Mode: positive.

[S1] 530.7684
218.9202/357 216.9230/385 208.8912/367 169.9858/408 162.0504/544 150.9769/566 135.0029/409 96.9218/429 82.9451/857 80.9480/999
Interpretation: Likely inorganic or metal-containing ion. RT 0.3 min.

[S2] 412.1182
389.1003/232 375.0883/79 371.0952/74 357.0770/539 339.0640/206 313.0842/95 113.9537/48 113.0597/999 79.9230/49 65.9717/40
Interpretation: Fragments with one fitting formula: 113.0597 C6H9O2+. Candidate ion formulas, none certain: C25H18NO5+ (score 0.59, explains 59%). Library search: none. RT 3.6 min.

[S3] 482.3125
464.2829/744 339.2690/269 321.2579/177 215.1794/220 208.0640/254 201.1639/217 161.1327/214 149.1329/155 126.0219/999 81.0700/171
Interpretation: Fragments with one fitting formula: 161.1327 C12H17+, 149.1329 C11H17+, 81.0700 C6H9+. Formula: undetermined. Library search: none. RT 4.1 min.
